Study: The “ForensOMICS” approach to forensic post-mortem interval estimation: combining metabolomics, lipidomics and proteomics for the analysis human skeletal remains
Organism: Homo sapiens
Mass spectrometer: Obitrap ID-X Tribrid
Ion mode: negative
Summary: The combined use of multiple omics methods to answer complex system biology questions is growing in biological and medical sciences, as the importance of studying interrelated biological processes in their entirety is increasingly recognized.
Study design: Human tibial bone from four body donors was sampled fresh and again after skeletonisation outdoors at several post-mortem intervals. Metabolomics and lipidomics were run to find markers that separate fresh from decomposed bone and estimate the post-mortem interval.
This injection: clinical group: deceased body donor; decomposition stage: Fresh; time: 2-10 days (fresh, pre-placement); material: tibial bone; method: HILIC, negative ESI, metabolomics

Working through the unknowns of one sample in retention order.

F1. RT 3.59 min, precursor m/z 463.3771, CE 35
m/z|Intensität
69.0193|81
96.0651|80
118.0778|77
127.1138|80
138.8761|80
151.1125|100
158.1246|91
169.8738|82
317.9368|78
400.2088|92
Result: Ion formula probably C29H51O4-. Another ion of the same compound would help confirm this. Some main peaks are unassigned, so the spectrum may be mixed. The spectrum may be mixed.

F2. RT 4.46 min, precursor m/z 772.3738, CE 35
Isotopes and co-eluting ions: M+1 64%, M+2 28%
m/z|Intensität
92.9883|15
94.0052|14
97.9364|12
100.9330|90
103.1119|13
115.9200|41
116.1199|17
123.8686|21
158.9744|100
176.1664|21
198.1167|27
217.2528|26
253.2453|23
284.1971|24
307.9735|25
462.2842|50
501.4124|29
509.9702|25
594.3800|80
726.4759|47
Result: Unassigned.

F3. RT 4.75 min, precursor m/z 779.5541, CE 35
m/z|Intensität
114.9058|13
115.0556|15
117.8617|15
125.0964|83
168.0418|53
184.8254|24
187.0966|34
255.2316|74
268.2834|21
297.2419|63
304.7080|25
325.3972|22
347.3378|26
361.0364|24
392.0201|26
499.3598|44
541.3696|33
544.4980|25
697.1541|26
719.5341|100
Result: Losses from the precursor: C2H4O2 to 719.5341. The spectrum may be mixed.

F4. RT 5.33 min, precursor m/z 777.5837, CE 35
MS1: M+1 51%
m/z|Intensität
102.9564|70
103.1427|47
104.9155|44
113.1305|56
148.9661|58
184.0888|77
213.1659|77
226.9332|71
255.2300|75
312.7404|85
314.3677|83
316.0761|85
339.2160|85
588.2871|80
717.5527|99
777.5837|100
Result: Ion formula probably C46H81O9-. This scan alone may not settle the call. Some main peaks are unassigned, so the spectrum may be mixed.

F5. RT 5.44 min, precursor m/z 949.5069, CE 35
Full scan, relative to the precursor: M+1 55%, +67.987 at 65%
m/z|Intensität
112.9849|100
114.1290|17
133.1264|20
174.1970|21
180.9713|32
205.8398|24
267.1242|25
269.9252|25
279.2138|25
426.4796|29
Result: Unassigned.

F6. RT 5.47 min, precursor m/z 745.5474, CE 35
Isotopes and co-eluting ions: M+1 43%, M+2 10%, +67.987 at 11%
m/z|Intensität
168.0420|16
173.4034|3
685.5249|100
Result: Lipid SM 34:2;O2 (C39H77N2O6P, [M+HCOO]-); chains and positions are not fixed. Estimated probability 0.95.
Peak formulas, by exact mass: 685.5249 = C38H74N2O6P- (C2H4O2 lost); 168.0420 = C4H11NO4P-

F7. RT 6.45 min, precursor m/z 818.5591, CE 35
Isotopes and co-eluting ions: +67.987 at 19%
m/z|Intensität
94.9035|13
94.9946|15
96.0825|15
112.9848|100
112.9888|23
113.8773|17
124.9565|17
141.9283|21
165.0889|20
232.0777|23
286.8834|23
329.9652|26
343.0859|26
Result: Ion formula probably C43H80NO13-. Another ion of the same compound would help confirm this. Some main peaks are unassigned, so the spectrum may be mixed.

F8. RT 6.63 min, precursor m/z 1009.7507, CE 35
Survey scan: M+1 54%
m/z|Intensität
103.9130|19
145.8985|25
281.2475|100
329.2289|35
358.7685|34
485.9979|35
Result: Ion formula probably C65H101O8-.
Peak formulas, by exact mass: 281.2475 = C18H33O2-

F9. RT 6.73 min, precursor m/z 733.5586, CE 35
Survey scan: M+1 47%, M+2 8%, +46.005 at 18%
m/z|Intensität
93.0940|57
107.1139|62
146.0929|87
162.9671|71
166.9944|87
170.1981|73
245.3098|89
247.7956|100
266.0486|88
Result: Ion formula probably C44H77O8-. This scan alone may not settle the call. Some main peaks are unassigned, so the spectrum may be mixed.

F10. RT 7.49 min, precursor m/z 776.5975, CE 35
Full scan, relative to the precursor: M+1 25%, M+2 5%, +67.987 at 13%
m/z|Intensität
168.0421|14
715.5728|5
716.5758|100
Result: Probably SM 36:1;O2, C41H83N2O6P, as [M+HCOO]-. What was isolated is the M+1 isotope of that ion. Estimated probability 0.88.

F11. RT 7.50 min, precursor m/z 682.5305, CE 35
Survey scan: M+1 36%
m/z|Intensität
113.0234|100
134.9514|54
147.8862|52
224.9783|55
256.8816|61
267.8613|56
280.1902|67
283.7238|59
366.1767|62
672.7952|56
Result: Likely inorganic or metal-containing ion. Estimated probability 0.65.

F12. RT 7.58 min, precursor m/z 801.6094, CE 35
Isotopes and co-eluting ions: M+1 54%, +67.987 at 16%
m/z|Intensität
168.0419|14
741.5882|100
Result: Probably SM 38:2;O2, C43H85N2O6P, as [M+HCOO]-. Estimated probability 0.79.
Peak formulas, by exact mass: 741.5882 = C42H82N2O6P- (C2H4O2 lost); 168.0419 = C4H11NO4P-

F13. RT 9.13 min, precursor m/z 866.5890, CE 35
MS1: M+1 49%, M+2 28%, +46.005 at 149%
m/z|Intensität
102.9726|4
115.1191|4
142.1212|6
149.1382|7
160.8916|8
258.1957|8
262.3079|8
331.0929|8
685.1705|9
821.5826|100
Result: A weak lead: PC 38:5, C46H82NO8P, [M+CH3COO]-. Estimated probability 0.57.
Peak formulas, by exact mass: 331.0929 = C14H20O7P-

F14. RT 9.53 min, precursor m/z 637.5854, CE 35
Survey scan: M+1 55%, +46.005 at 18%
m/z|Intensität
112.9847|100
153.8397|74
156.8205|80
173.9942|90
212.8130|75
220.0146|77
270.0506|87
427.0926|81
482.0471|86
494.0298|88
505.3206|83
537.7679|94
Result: Ion formula C39H77N2O4-; adduct and structure open. This scan alone may not settle the call. Some main peaks are unassigned, so the spectrum may be mixed.

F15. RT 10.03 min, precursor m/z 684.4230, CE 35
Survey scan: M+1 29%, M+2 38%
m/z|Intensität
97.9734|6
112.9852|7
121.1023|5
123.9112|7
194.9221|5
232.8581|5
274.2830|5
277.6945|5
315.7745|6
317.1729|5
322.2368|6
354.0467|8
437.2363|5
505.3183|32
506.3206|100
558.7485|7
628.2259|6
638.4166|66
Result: Losses from the precursor: CH2O2 to 638.4166. Formula candidates: C38H58N3O8-, score 0.18.

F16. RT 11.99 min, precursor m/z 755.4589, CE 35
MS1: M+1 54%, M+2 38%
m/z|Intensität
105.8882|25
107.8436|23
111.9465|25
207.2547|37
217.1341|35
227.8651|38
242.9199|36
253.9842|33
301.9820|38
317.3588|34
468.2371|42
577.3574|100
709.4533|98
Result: Losses from the precursor: CH2O2 to 709.4533. Formula candidates: C38H73ClO10P-, score 0.08.

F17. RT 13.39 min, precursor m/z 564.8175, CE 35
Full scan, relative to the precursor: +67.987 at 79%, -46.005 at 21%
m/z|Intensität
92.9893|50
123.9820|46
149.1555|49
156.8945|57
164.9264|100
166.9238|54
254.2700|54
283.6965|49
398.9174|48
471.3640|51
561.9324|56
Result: Likely inorganic or metal-containing ion. Estimated probability 0.65.
